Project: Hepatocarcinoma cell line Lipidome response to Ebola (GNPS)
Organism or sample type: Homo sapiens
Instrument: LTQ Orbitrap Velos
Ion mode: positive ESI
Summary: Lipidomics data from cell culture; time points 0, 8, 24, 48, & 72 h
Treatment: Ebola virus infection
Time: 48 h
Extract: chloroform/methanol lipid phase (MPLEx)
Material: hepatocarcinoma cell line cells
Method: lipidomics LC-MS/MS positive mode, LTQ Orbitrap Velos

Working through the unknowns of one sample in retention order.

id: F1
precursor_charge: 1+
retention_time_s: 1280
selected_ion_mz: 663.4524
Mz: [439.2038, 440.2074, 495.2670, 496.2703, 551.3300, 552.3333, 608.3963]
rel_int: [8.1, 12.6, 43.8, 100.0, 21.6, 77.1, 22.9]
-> [M+H]+ of C42H63O4P, probably Tris(2,4-di-tert-butylphenyl)phosphate, CC(C)(C)c1ccc(OP(=O)(Oc2ccc(C(C)(C)C)cc2C(C)(C)C)Oc2ccc(C(C)(C)C)cc2C(C)(C)C)c(C(C)(C)C)c1.

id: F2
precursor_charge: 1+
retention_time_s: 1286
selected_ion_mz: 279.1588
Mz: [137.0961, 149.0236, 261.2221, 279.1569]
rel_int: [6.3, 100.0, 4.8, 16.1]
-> [M+H]+ of C16H22O4; a weak lead is Dibutyl phthalate, CCCCOC(=O)c1ccccc1C(=O)OCCCC or something close to it. Class: Benzene and substituted derivatives. This scan alone may not settle the call.
Peak formulas, by exact mass: m/z 279.1569 C16H23O4+ precursor | m/z 149.0236 C8H5O3+ | m/z 137.0961 C9H13O+
Ranked candidates for C16H22O4 [M+H]+: 0.57 Dibutyl phthalate, CCCCOC(=O)c1ccccc1C(=O)OCCCC | 0.05 Octyl hydrogen phthalate, CCCCCCCCOC(=O)c1ccccc1C(=O)O | 0.03 MEHP, CCCCC(CC)COC(=O)c1ccccc1C(=O)O | 0.03 Diisobutyl phthalate, CC(C)COC(=O)c1ccccc1C(=O)OCC(C)C | 0.32 other

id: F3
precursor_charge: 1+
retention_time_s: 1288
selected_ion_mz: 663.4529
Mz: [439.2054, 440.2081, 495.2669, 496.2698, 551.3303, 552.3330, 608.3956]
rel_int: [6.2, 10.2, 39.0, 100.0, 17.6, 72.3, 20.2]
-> [M+H]+ of C42H63O4P, probably Tris(2,4-di-tert-butylphenyl)phosphate, CC(C)(C)c1ccc(OP(=O)(Oc2ccc(C(C)(C)C)cc2C(C)(C)C)Oc2ccc(C(C)(C)C)cc2C(C)(C)C)c(C(C)(C)C)c1.

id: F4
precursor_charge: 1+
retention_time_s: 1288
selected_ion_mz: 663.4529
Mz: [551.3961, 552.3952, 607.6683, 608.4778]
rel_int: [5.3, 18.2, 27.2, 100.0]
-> Ion formula C42H64O4P+; adduct and structure open. This scan alone may not settle the call.

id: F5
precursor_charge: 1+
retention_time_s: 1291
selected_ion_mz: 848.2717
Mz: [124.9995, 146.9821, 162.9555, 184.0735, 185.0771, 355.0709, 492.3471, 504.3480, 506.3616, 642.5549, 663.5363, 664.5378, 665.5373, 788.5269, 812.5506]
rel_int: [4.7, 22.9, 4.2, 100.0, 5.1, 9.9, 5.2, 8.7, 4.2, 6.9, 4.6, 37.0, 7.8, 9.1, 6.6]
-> Reads as siloxane background ion. This scan alone may not settle the call.

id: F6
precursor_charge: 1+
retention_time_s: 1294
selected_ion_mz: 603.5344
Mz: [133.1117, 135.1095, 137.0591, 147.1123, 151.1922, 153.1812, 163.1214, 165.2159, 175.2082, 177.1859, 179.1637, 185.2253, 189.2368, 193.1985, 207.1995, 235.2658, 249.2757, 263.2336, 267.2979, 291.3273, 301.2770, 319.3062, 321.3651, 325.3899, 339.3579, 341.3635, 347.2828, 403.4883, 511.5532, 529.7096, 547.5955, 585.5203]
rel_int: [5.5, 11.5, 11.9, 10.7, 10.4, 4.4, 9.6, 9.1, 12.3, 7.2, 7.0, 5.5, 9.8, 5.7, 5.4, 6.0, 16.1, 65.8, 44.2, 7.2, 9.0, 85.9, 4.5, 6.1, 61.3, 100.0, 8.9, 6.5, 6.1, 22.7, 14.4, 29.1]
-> Ion formula probably C39H71O4+.

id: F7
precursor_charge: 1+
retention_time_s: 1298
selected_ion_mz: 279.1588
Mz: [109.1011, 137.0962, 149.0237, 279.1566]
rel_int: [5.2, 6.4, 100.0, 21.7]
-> [M+H]+ of C16H22O4; a weak lead is Dibutyl phthalate, CCCCOC(=O)c1ccccc1C(=O)OCCCC or something close to it. Class: Benzene and substituted derivatives.
Peak formulas, by exact mass: m/z 279.1566 C16H23O4+ precursor | m/z 149.0237 C8H5O3+ | m/z 137.0962 C9H13O+ | m/z 109.1011 C8H13+
Ranked candidates for C16H22O4 [M+H]+: 0.51 Dibutyl phthalate, CCCCOC(=O)c1ccccc1C(=O)OCCCC | 0.07 Diisobutyl phthalate, CC(C)COC(=O)c1ccccc1C(=O)OCC(C)C | 0.05 MEHP, CCCCC(CC)COC(=O)c1ccccc1C(=O)O | 0.37 other

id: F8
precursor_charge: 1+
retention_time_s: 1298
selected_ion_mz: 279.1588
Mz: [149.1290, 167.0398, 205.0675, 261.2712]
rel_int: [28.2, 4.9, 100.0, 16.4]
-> Ion formula probably C16H23O4+. This scan alone may not settle the call. Much of the strong signal is not assigned to this ion.
